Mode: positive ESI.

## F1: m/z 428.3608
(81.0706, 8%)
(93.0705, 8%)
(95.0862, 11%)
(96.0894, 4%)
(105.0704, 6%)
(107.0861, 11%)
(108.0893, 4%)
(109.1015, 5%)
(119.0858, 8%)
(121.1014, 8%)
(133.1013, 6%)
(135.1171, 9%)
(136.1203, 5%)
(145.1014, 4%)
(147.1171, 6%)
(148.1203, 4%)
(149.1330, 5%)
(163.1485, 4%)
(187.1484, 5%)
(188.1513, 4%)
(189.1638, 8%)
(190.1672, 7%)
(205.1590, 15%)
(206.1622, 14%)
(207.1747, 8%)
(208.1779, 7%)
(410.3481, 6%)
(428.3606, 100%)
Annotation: Small ions: 163.1485 C12H19+, 149.1330 C11H17+, 147.1171 C11H15+, 145.1014 C11H13+, 135.1171 C10H15+, 133.1013 C10H13+, 121.1014 C9H13+, 119.0858 C9H11+, 109.1015 C8H13+, 107.0861 C8H11+, 105.0704 C8H9+, 95.0862 C7H11+, 93.0705 C7H9+, 81.0706 C6H9+. CE 27.5.

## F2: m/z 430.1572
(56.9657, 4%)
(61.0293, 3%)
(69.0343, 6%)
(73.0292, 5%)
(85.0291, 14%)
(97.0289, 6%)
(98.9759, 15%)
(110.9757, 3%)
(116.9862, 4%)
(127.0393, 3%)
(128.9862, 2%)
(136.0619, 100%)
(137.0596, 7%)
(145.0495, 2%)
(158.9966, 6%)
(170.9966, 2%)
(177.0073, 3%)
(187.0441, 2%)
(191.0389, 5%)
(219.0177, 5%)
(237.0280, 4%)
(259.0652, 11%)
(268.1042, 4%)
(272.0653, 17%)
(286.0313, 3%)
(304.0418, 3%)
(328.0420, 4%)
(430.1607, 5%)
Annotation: Tentative composition C16H24N5O9+. (p = 0.57). CE 27.5.
Assigned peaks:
- 430.1607 = precursor
- 328.0420 = C11H10N3O9+
- 272.0653 = C10H12N2O7+•
- 137.0596 = C8H9O2+
- 136.0619 = C5H6N5+
- 97.0289 = C5H5O2+
- 85.0291 = C4H5O2+
- 73.0292 = C3H5O2+
- 69.0343 = C4H5O+

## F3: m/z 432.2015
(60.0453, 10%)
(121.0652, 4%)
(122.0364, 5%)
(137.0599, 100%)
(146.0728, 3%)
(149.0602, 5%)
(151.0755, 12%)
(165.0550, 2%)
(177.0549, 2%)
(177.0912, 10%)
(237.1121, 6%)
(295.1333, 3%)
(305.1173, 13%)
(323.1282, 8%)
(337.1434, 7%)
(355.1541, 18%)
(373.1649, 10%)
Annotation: C23H30NO7+; most likely C23H26O7 as [M+NH4]+. No structure assigned. (p = 0.84). CE 27.5.
Possible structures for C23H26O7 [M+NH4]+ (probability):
- COc1ccc(CC2COC(=O)C2Cc2ccc(OC(C)=O)c(OC)c2)cc1OC (49%)
- something else (51%)
Assigned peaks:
- 373.1649 = C21H25O6+
- 355.1541 = C21H23O5+
- 337.1434 = C21H21O4+
- 323.1282 = C20H19O4+
- 305.1173 = C20H17O3+
- 237.1121 = C13H17O4+
- 177.0912 = C11H13O2+
- 151.0755 = C9H11O2+
- 149.0602 = C9H9O2+
- 137.0599 = C8H9O2+
- 121.0652 = C8H9O+

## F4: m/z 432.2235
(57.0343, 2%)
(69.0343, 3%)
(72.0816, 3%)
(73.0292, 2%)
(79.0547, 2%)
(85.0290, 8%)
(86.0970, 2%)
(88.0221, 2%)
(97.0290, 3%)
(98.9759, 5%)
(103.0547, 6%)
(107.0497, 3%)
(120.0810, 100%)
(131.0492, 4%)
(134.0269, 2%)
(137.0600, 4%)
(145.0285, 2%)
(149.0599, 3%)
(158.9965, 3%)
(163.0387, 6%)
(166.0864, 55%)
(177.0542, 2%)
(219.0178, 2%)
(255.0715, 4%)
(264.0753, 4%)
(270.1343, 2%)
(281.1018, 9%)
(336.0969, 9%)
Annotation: Candidate ion formulas, none certain: C20H34NO9+ 0.54. If right, neutral C20H30O9, [M+NH4]+. If C20H34NO9+: assigned ions: 255.0715 C8H15O9+, 166.0864 C9H12NO2+, 163.0387 C9H7O3+, 103.0547 C8H7+, 85.0290 C4H5O2+. CE 27.5.

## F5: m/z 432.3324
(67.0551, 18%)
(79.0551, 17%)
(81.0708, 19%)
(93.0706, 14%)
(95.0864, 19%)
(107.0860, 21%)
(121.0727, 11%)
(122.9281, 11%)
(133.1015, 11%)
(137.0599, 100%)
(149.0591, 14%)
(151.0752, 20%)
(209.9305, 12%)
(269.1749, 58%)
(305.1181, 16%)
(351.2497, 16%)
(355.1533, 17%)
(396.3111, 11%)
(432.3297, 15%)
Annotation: Mass differences fit 2 H2O to 396.3111. Small ions: 133.1015 C10H13+, 107.0860 C8H11+. Candidate ion formulas, none certain: C23H46NO6+ 0.26. CE 27.5.

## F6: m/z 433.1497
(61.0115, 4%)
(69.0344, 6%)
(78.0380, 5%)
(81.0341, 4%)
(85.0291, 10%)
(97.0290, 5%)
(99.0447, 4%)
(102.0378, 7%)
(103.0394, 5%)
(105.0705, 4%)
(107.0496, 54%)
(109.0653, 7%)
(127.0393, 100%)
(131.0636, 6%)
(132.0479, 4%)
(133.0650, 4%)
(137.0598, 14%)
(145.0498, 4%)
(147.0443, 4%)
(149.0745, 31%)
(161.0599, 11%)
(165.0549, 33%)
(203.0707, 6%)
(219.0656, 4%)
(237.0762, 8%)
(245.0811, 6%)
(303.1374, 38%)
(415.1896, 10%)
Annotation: Tentative composition C22H25O9+. (p = 0.84). CE 27.5.
Assigned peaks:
- 245.0811 = C14H13O4+
- 237.0762 = C12H13O5+
- 203.0707 = C12H11O3+
- 165.0549 = C9H9O3+
- 161.0599 = C10H9O2+
- 147.0443 = C9H7O2+
- 145.0498 = C6H9O4+
- 137.0598 = C8H9O2+
- 127.0393 = C6H7O3+
- 109.0653 = C7H9O+
- 107.0496 = C7H7O+
- 103.0394 = C4H7O3+
- 97.0290 = C5H5O2+
- 85.0291 = C4H5O2+
- 69.0344 = C4H5O+

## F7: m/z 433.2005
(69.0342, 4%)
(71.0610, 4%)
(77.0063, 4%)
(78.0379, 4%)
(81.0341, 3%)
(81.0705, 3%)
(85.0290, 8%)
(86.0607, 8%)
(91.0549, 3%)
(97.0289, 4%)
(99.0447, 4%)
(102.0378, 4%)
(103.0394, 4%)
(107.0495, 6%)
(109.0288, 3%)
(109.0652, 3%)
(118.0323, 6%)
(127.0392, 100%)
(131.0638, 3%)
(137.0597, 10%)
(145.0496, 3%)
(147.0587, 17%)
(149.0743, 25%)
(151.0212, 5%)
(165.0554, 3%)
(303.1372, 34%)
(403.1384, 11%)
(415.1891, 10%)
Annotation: Candidate ion formulas, none certain: C19H33N2O7S+ 0.78. If right, neutral C19H32N2O7S, [M+H]+. If C19H33N2O7S+: fragments: 303.1372 C13H23N2O4S+, 151.0212 C8H7OS+, 149.0743 C5H13N2OS+, 147.0587 C5H11N2OS+, 137.0597 C8H9O2+, 127.0392 C6H7O3+, 118.0323 C4H8NOS+, 107.0495 C7H7O+, 103.0394 C4H7O3+, 102.0378 C4H8NS+, 86.0607 C4H8NO+, 85.0290 C4H5O2+, 71.0610 C3H7N2+. CE 27.5.

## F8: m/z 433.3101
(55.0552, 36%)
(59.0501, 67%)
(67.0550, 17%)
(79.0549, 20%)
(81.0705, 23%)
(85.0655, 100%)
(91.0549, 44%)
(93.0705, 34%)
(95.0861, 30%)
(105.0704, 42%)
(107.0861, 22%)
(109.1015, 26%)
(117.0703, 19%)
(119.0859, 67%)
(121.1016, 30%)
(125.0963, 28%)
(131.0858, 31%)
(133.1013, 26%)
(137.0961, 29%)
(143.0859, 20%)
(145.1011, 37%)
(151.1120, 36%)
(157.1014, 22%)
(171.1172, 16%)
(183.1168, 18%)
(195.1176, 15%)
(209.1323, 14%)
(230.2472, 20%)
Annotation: Tentative composition C30H41O2+. Class: Prenol lipids. (p = 0.81). CE 27.5.
Possible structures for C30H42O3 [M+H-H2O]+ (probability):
- CC(C=CC=C(C)C=CC1=C(C)CC(O)CC1(C)C)=CC=CC=C(C)C=CC(=O)C(C)(C)O (6%)
- CC(C=CC=C(C)C=CC12OC1(C)CC(O)CC2(C)C)=CC=CC=C(C)C=CC=C(C)CO (in silico) (5%)
- something else (89%)
Assigned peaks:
- 209.1323 = C16H17+
- 195.1176 = C15H15+
- 183.1168 = C14H15+
- 171.1172 = C13H15+
- 157.1014 = C12H13+
- 151.1120 = C10H15O+
- 145.1011 = C11H13+
- 143.0859 = C11H11+
- 137.0961 = C9H13O+
- 133.1013 = C10H13+
- 131.0858 = C10H11+
- 125.0963 = C8H13O+
- 121.1016 = C9H13+
- 119.0859 = C9H11+
- 117.0703 = C9H9+
- 109.1015 = C8H13+
- 107.0861 = C8H11+
- 105.0704 = C8H9+
- 95.0861 = C7H11+
- 93.0705 = C7H9+
- 91.0549 = C7H7+
- 85.0655 = C5H9O+
- 81.0705 = C6H9+
- 79.0549 = C6H7+
- 67.0550 = C5H7+
- 59.0501 = C3H7O+
- 55.0552 = C4H7+

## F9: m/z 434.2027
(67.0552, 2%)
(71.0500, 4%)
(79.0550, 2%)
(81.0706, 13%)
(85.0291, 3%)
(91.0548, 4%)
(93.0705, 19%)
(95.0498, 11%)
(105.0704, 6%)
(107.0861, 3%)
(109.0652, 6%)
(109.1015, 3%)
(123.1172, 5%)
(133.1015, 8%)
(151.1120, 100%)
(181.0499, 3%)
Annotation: Candidate ion formulas, none certain: C19H32NO10+ 0.77. If right, neutral C19H28O10, [M+NH4]+. If C19H32NO10+: fragment formulas: 151.1120 C10H15O+, 133.1015 C10H13+, 123.1172 C9H15+, 109.0652 C7H9O+, 105.0704 C8H9+, 95.0498 C6H7O+, 93.0705 C7H9+, 81.0706 C6H9+. CE 27.5.

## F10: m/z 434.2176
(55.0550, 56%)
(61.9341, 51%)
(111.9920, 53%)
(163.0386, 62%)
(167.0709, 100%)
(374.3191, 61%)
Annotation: Tentative composition C23H32NO7+. (p = 0.84). CE 27.5.
Assigned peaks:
- 167.0709 = C9H11O3+
- 163.0386 = C9H7O3+
- 55.0550 = C4H7+

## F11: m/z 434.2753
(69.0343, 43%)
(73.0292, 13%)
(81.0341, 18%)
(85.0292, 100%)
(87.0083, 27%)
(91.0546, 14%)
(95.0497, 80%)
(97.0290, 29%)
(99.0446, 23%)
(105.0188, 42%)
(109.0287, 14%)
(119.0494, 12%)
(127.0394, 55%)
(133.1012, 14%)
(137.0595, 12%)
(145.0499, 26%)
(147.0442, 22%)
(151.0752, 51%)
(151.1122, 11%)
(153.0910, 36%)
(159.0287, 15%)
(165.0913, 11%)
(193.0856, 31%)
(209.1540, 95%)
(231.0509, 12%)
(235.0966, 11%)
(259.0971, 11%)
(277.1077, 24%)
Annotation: Small ions: 151.1122 C10H15O+, 145.0499 C6H9O4+, 133.1012 C10H13+, 127.0394 C6H7O3+, 109.0287 C6H5O2+, 105.0188 C3H5O4+, 99.0446 C5H7O2+, 97.0290 C5H5O2+, 95.0497 C6H7O+, 91.0546 C7H7+, 87.0083 C3H3O3+, 81.0341 C5H5O+. CE 27.5.

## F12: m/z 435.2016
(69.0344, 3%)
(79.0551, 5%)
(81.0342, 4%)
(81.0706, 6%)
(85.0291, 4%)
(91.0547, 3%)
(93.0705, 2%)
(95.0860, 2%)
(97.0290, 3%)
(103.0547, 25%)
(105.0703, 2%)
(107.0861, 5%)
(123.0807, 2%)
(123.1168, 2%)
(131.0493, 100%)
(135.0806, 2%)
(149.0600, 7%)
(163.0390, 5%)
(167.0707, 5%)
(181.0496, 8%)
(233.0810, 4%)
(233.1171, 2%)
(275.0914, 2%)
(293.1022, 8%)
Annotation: C23H31O8+; most likely C23H30O8 as [M+H]+. No structure assigned. (p = 0.85). CE 27.5.
Assigned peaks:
- 293.1022 = C15H17O6+
- 181.0496 = C9H9O4+
- 167.0707 = C9H11O3+
- 163.0390 = C9H7O3+
- 149.0600 = C9H9O2+
- 131.0493 = C9H7O+
- 107.0861 = C8H11+
- 103.0547 = C8H7+
- 85.0291 = C4H5O2+
- 81.0706 = C6H9+
- 79.0551 = C6H7+

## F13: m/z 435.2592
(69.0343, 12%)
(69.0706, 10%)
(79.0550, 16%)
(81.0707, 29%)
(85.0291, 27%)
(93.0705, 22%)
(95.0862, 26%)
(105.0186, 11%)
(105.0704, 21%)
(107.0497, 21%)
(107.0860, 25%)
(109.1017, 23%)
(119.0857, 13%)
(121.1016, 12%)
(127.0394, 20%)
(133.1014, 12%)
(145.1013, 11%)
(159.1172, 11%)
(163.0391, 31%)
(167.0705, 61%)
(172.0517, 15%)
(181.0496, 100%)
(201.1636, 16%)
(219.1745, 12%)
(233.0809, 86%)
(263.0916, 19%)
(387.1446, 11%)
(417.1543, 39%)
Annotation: C21H39O9+; most likely C21H38O9 as [M+H]+. No structure assigned. (p = 0.76). CE 27.5.
Assigned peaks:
- 233.0809 = C13H13O4+
- 219.1745 = C15H23O+
- 201.1636 = C15H21+
- 181.0496 = C9H9O4+
- 172.0517 = C11H8O2+•
- 167.0705 = C9H11O3+
- 163.0391 = C9H7O3+
- 159.1172 = C12H15+
- 145.1013 = C11H13+
- 133.1014 = C10H13+
- 127.0394 = C6H7O3+
- 121.1016 = C9H13+
- 119.0857 = C9H11+
- 109.1017 = C8H13+
- 107.0860 = C8H11+
- 107.0497 = C7H7O+
- 105.0704 = C8H9+
- 105.0186 = C3H5O4+
- 95.0862 = C7H11+
- 93.0705 = C7H9+
- 85.0291 = C4H5O2+
- 81.0707 = C6H9+
- 79.0550 = C6H7+
- 69.0706 = C5H9+
- 69.0343 = C4H5O+

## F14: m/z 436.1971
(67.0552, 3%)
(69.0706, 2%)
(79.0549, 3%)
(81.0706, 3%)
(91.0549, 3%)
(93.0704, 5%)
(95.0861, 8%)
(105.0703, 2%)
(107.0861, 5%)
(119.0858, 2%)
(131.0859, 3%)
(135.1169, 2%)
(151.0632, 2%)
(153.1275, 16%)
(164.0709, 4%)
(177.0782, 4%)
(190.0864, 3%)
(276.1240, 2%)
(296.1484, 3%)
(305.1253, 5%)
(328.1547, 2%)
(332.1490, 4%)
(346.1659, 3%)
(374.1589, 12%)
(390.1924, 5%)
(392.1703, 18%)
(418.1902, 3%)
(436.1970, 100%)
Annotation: C22H30NO8+; most likely C22H29NO8 as [M+H]+. No structure assigned. (p = 0.78). CE 27.5.
Assigned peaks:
- 436.1970 = precursor
- 392.1703 = C20H26NO7+
- 390.1924 = C21H28NO6+
- 346.1659 = C19H24NO5+
- 332.1490 = C18H22NO5+
- 328.1547 = C19H22NO4+
- 276.1240 = C15H18NO4+
- 190.0864 = C11H12NO2+
- 177.0782 = C10H11NO2+•
- 164.0709 = C9H10NO2+
- 153.1275 = C10H17O+
- 151.0632 = C8H9NO2+•
- 135.1169 = C10H15+
- 131.0859 = C10H11+
- 119.0858 = C9H11+
- 107.0861 = C8H11+
- 105.0703 = C8H9+
- 95.0861 = C7H11+
- 93.0704 = C7H9+
- 91.0549 = C7H7+
- 81.0706 = C6H9+
- 79.0549 = C6H7+
- 69.0706 = C5H9+
- 67.0552 = C5H7+

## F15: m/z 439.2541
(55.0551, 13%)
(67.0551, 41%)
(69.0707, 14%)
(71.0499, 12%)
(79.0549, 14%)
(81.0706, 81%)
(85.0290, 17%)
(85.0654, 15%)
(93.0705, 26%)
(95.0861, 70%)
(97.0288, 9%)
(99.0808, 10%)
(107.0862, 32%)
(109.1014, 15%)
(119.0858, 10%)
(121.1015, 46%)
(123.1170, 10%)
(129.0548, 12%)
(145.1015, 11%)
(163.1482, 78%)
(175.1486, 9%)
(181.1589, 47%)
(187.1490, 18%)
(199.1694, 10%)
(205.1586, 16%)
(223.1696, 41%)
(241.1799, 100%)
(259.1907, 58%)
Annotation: Tentative composition C20H39O10+. (p = 0.61). CE 27.5.
Assigned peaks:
- 259.1907 = C14H27O4+
- 241.1799 = C14H25O3+
- 223.1696 = C14H23O2+
- 205.1586 = C14H21O+
- 199.1694 = C12H23O2+
- 187.1490 = C14H19+
- 181.1589 = C12H21O+
- 175.1486 = C13H19+
- 163.1482 = C12H19+
- 145.1015 = C11H13+
- 129.0548 = C6H9O3+
- 123.1170 = C9H15+
- 121.1015 = C9H13+
- 119.0858 = C9H11+
- 109.1014 = C8H13+
- 107.0862 = C8H11+
- 99.0808 = C6H11O+
- 97.0288 = C5H5O2+
- 95.0861 = C7H11+
- 93.0705 = C7H9+
- 85.0654 = C5H9O+
- 85.0290 = C4H5O2+
- 81.0706 = C6H9+
- 79.0549 = C6H7+
- 71.0499 = C4H7O+
- 69.0707 = C5H9+
- 67.0551 = C5H7+
- 55.0551 = C4H7+

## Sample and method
Study organism: Forsythia viridissima
Acquired on: Q Exactive
Title: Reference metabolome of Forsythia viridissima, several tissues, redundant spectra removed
